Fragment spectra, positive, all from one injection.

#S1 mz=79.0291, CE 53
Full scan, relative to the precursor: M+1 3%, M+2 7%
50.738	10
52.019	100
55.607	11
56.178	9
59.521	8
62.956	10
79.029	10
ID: Neutral losses: HCN to 52.019. C4H3N2+; most likely C4H2N2 as [M+H]+. No structure assigned. This scan alone may not settle the call. RT 3.8 min.
Chance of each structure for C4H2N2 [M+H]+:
fumaronitrile, N#CC=CC#N (30%)
none of these (70%)

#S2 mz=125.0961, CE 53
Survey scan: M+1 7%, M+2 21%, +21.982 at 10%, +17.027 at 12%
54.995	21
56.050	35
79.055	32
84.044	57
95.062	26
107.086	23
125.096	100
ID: Neutral losses: H2O to 107.086, C2H6O to 79.055. Ion formula probably C8H13O+. RT 3.8 min.

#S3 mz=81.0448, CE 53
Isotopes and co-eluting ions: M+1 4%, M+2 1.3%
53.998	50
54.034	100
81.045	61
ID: Neutral losses: HCN to 54.034. C4H5N2+; most likely C4H4N2 as [M+H]+. No structure assigned. RT 3.8 min.
Chance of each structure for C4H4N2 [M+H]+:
Pyrimidine, c1cncnc1 (29%)
Pyridazine, c1ccnnc1 (7%)
Pyrazine, c1cnccn1 (7%)
none of these (57%)

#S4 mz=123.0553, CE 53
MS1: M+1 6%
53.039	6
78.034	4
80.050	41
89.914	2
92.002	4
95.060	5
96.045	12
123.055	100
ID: Neutral losses: HCN to 96.045, CO to 95.060, HNCO to 80.050. [M+H]+ of C6H6N2O; probably Nicotinamide, NC(=O)c1cccnc1 or a near isomer. Class: Pyridines and derivatives. RT 3.8 min.
Chance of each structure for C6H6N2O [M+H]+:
Nicotinamide, NC(=O)c1cccnc1 (45%)
none of these (55%)

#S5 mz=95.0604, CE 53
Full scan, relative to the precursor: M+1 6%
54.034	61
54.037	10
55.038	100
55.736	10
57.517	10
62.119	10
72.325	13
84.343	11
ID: Ion formula probably C5H7N2+. Much of the strong signal is not assigned to this ion. RT 3.8 min.

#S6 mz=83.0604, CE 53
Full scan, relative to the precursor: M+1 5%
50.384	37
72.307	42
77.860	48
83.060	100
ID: Ion formula C4H7N2+; adduct and structure open. This scan alone may not settle the call. Much of the strong signal is not assigned to this ion. RT 3.9 min.

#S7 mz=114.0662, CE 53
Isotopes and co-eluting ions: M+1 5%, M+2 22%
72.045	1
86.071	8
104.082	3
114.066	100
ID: Neutral losses: CO to 86.071. Likely Creatinine, CN1CC(=O)NC1=N (C4H7N3O, [M+H]+). RT 3.9 min.
Chance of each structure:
Creatinine, CN1CC(=O)NC1=N as [M+H]+ (71%)
Creatine, CN(CC(=O)O)C(=N)N as [M+H-H2O]+ (5%)
none of these (24%)

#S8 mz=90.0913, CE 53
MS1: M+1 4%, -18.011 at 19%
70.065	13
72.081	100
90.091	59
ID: Neutral losses: H2O to 72.081. Likely Dimethylethanolamine, CN(C)CCO (C4H11NO, [M+H]+). RT 3.9 min.
Chance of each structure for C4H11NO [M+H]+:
Dimethylethanolamine, CN(C)CCO (77%)
none of these (23%)

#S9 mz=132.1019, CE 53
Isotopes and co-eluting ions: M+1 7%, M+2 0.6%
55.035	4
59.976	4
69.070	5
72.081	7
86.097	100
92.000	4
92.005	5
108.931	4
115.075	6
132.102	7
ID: Neutral losses: CH2O2 to 86.097. [M+H]+ of C6H13NO2; a weak lead is Leucine, CC(C)CC(N)C(=O)O or something close to it. Class: Carboxylic acids and derivatives. RT 3.9 min.
Chance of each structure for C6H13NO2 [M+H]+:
Leucine, CC(C)CC(N)C(=O)O (28%)
Isoleucine, CCC(C)C(N)C(=O)O (9%)
none of these (63%)

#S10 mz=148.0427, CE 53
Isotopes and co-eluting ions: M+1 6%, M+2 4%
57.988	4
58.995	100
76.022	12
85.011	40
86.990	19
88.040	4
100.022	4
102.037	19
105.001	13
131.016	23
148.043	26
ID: Neutral losses: NH3 to 131.016, CH2O2 to 102.037. Likely 2-methyl-1,3-thiazolidine-4-carboxylic acid, CC1NC(C(=O)O)CS1 (C5H9NO2S, [M+H]+). Class: Carboxylic acids and derivatives. RT 3.9 min.
Chance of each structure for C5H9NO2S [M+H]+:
2-methyl-1,3-thiazolidine-4-carboxylic acid, CC1NC(C(=O)O)CS1 (71%)
none of these (29%)

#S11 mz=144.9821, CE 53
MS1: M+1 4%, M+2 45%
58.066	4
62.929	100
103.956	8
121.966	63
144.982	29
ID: Reads as inorganic or metal-containing ion. RT 3.9 min.

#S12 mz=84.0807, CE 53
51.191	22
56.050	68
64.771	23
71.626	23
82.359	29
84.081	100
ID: Neutral losses: C2H4 to 56.050. Ion formula C5H10N+; adduct and structure open. This scan alone may not settle the call. The spectrum may be mixed. RT 3.9 min.

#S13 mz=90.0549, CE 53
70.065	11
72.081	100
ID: Ion formula C3H8NO2+; adduct and structure open. Much of the strong signal is not assigned to this ion. The spectrum may be mixed. RT 3.9 min.

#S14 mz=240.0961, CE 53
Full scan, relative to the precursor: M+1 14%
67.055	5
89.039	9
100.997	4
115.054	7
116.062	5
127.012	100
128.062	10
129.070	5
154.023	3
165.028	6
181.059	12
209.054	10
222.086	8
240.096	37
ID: Ion formula probably C13H17ClNO+. The selected precursor is its M+2 isotope peak. RT 3.9 min.

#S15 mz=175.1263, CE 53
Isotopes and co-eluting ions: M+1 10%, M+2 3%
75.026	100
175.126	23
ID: C8H19N2S+; most likely C8H18N2S as [M+H]+. No structure assigned. RT 4.0 min.

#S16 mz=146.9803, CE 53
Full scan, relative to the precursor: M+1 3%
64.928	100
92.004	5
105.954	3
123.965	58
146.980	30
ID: Reads as inorganic or metal-containing ion. RT 4.0 min.

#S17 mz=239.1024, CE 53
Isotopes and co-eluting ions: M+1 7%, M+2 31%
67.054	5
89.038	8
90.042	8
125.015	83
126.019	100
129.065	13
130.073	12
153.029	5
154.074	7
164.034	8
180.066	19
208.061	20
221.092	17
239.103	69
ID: Neutral losses: H2O to 221.092, CH5N to 208.061. Ion formula C13H17ClNO+; adduct and structure open. The selected precursor is its M+1 isotope peak. RT 4.0 min.

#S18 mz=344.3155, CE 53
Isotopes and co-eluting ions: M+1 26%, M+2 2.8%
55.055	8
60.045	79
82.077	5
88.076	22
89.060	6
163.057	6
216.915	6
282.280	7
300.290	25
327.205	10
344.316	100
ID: Ion formula probably C20H42NO3+. RT 4.0 min.
Chance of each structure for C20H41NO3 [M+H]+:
4-(hydroxymethyl)-2-methyl-6-tetradecyl-1,3-oxazinan-5-ol, CCCCCCCCCCCCCCC1OC(C)NC(CO)C1O (7%)
none of these (93%)

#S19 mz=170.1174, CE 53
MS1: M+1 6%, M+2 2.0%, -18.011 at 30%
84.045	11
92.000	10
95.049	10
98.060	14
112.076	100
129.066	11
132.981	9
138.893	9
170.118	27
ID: C9H16NO2+; most likely C9H15NO2 as [M+H]+. No structure assigned. RT 4.0 min.
Chance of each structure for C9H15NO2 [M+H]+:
C=CC1NCC2OC(C)(C)OC12 (6%)
4,4-dimethyl-3,5-dioxa-8-azatricyclo[5.2.1.02,6]decane, CC1(C)OC2C3CNC(C3)C2O1 (4%)
none of these (90%)

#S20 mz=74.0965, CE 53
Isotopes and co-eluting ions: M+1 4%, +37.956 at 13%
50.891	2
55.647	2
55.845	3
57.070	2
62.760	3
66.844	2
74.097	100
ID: Neutral losses: NH3 to 57.070. Ion formula C4H12N+; adduct and structure open. This scan alone may not settle the call. RT 4.1 min.

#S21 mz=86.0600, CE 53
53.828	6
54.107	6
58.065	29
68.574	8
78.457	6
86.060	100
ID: Neutral losses: CO to 58.065. Ion formula C4H8NO+; adduct and structure open. This scan alone may not settle the call. RT 4.1 min.
Chance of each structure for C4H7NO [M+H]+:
1,3-dimethylaziridin-2-one, CC1C(=O)N1C (8%)
3-ethylaziridin-2-one, CCC1NC1=O (4%)
none of these (88%)

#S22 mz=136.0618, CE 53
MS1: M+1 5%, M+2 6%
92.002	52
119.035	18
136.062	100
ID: Neutral losses: NH3 to 119.035. Ion formula C5H6N5+; adduct and structure open. This scan alone may not settle the call. RT 4.1 min.

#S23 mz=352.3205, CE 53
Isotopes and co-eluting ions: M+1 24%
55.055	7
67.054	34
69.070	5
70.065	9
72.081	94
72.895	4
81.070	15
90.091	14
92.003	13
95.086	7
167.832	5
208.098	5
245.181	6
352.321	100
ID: [M+H]+ of C22H41NO2; a weak lead is 2-(dimethylamino)ethyl (9Z,12Z)-octadeca-9,12-dienoate, CCCCCC=CCC=CCCCCCCCC(=O)OCCN(C)C or something close to it. Class: Fatty Acyls. RT 4.1 min.
Chance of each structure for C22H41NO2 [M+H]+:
2-(dimethylamino)ethyl (9Z,12Z)-octadeca-9,12-dienoate, CCCCCC=CCC=CCCCCCCCC(=O)OCCN(C)C (54%)
N-(1-hydroxybutan-2-yl)octadeca-9,12-dienamide, CCCCCC=CCC=CCCCCCCCC(=O)NC(CC)CO (5%)
none of these (41%)

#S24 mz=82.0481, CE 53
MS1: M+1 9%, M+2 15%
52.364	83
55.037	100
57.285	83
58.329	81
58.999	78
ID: Neutral losses: HCN to 55.037. Ion formula C4H5N2+; adduct and structure open. The selected precursor is its M+1 isotope peak. RT 4.2 min.

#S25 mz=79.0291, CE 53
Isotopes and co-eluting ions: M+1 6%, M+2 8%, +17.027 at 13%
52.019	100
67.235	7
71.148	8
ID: Neutral losses: HCN to 52.019. C4H3N2+; most likely C4H2N2 as [M+H]+. No structure assigned. This scan alone may not settle the call. RT 4.2 min.

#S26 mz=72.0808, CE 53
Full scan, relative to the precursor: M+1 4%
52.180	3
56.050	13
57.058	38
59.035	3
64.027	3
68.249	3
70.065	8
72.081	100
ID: Ion formula C4H10N+; adduct and structure open. Possibly formed in the source. RT 4.2 min.

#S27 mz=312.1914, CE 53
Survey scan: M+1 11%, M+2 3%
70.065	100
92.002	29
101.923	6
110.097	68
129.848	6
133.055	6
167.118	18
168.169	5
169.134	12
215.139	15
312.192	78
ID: Ion formula probably C15H26N3O4+. RT 4.2 min.
Chance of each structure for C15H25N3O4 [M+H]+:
Pro-Pro-Val, CC(C)C(NC(=O)C1CCCN1C(=O)C1CCCN1)C(=O)O (21%)
none of these (79%)

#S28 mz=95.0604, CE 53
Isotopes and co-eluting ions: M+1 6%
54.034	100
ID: Ion formula C5H7N2+; adduct and structure open. RT 4.2 min.

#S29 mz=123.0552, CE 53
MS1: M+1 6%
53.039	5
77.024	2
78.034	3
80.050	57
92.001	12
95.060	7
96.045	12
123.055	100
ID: Neutral losses: HCN to 96.045, CO to 95.060, HNCO to 80.050. [M+H]+ of C6H6N2O; probably Nicotinamide, NC(=O)c1cccnc1 or a near isomer. RT 4.2 min.
Chance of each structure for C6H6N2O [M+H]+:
Nicotinamide, NC(=O)c1cccnc1 (45%)
none of these (55%)

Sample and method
Acquired on: Thermo Q Exactive Orbitrap
Run type: pooled QC
Sample metadata: sample source: Quality Control; treatment group: Quality Control; chromatography: HILIC; Merck SeQuant ZIC-HILIC (150 x 2.1 mm, 5 µm); material: Duodenum
Dataset: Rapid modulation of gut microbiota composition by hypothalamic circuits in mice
